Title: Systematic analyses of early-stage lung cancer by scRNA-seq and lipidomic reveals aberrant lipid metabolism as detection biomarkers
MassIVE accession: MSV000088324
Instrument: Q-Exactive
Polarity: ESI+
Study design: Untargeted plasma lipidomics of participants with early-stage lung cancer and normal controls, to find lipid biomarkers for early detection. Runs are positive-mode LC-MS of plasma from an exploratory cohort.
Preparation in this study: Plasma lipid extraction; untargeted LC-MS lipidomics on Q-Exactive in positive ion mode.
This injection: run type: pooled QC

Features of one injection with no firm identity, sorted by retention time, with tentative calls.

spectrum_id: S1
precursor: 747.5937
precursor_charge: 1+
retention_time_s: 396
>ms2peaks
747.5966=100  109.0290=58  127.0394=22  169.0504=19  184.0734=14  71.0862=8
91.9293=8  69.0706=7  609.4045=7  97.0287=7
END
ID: A weak lead: PA 39:0, C42H83O8P, [M+H]+. This scan alone may not settle the call.
Peak assignments: 69.0706 C5H9+ | 71.0862 C5H11+ | 97.0287 C5H5O2+ | 109.0290 C6H5O2+ | 127.0394 C6H7O3+ | 169.0504 C8H9O4+ | 747.5966 precursor

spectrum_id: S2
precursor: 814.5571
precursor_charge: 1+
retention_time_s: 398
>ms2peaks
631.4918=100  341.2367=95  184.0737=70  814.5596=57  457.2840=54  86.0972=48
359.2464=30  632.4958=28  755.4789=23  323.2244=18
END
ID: A weak lead: PC 34:1;O2, C42H82NO10P, [M+Na]+.
Peak assignments: 86.0972 C5H12N+ | 323.2244 C19H31O4+ | 814.5596 precursor

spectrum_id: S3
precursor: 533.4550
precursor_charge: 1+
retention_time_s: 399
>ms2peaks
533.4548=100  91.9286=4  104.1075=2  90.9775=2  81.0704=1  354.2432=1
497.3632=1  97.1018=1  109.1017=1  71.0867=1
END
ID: The ion is C32H62NaO4+. This ion alone may not settle the call.

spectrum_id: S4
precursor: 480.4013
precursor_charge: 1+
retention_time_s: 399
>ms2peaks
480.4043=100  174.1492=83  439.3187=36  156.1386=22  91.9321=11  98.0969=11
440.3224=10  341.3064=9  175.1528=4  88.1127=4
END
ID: Ion C27H55NNaO4+, likely [M+Na]+ of C27H55NO4; structure open.
Peak assignments: 88.1127 C5H14N+ | 98.0969 C6H12N+ | 156.1386 C9H18NO+ | 174.1492 C9H20NO2+ | 341.3064 C21H41O3+ | 480.4043 precursor

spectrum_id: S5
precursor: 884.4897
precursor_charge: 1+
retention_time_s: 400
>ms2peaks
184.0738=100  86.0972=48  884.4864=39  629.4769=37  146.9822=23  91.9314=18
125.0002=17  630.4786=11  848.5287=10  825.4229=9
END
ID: Low-mass fragments fit 86.0972 C5H12N+.

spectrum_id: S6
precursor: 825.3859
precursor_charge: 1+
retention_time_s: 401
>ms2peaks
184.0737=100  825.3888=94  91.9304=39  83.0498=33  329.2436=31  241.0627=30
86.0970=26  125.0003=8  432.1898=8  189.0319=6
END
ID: Low-mass fragments fit 86.0970 C5H12N+.

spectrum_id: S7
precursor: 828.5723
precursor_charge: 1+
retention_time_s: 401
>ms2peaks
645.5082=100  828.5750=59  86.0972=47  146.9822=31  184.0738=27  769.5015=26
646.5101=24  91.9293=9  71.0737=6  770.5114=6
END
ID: A weak lead: PC 35:1;O2, C43H84NO10P, [M+Na]+.
Peak assignments: 86.0972 C5H12N+ | 146.9822 C2H5NaO4P+ | 769.5015 C40H75NaO10P+ | 828.5750 precursor

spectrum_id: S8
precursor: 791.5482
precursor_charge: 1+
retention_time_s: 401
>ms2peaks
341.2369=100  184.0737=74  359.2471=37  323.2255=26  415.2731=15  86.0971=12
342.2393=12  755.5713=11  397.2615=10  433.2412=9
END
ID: Mass differences fit HCl to 755.5713. Low-mass fragments fit 86.0971 C5H12N+.

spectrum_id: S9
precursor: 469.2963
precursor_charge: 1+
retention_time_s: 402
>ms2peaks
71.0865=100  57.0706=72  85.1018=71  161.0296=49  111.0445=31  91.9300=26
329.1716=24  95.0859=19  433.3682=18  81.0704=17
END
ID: Tentative composition C24H46KO6+.
Peak assignments: 57.0706 C4H9+ | 71.0865 C5H11+ | 81.0704 C6H9+ | 85.1018 C6H13+ | 95.0859 C7H11+ | 111.0445 C6H7O2+ | 329.1716 C15H30KO5+

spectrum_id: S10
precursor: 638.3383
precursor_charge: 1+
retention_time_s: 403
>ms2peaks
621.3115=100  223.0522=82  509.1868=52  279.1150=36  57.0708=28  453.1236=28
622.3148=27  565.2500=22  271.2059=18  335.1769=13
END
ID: [M+NH4]+ of C33H50O7P2; best candidate, uncertain: CC(C)(C)c1ccc(OP2OCC3(CO2)COP(=O)(Oc2ccc(C(C)(C)C)cc2C(C)(C)C)OC3)c(C(C)(C)C)c1.
Peak assignments: 57.0708 C4H9+ | 271.2059 C19H27O+ | 453.1236 C21H27O7P2+ | 509.1868 C25H35O7P2+ | 565.2500 C29H43O7P2+ | 621.3115 C33H51O7P2+
Chance of each structure for C33H50O7P2 [M+NH4]+: CC(C)(C)c1ccc(OP2OCC3(CO2)COP(=O)(Oc2ccc(C(C)(C)C)cc2C(C)(C)C)OC3)c(C(C)(C)C)c1 0.55 | none of these 0.45

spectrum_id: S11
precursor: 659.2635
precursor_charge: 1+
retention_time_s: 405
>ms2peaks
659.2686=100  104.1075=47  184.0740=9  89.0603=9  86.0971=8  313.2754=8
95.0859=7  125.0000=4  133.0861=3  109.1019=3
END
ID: Low-mass fragments fit 109.1019 C8H13+, 104.1075 C5H14NO+, 95.0859 C7H11+, 89.0603 C4H9O2+, 86.0971 C5H12N+.

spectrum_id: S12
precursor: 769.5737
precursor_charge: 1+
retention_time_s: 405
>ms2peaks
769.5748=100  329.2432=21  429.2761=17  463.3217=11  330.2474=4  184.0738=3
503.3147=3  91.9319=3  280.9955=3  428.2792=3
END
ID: Tentative composition C42H83NaO8P+. This ion alone may not settle the call.

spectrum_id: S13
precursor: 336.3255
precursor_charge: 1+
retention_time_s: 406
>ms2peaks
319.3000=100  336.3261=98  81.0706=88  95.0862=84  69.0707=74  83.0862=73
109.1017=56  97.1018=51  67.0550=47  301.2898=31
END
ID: A weak lead: FA 22:2 amide, C22H41NO, [M+H]+.
Peak assignments: 67.0550 C5H7+ | 69.0707 C5H9+ | 81.0706 C6H9+ | 83.0862 C6H11+ | 95.0862 C7H11+ | 97.1018 C7H13+ | 109.1017 C8H13+ | 301.2898 C22H37+ | 319.3000 C22H39O+ | 336.3261 precursor

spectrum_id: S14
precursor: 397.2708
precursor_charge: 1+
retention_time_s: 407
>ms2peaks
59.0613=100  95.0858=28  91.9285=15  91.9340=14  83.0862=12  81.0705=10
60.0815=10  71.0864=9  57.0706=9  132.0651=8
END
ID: The ion is C21H42KO4+. This ion alone may not settle the call. Some main peaks are unassigned, so the spectrum may be mixed.

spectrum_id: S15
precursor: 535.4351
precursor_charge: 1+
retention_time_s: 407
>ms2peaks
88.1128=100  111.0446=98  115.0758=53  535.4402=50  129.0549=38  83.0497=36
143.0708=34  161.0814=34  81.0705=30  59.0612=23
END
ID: Low-mass fragments fit 88.1128 C5H14N+, 81.0705 C6H9+, 59.0612 C2H7N2+.
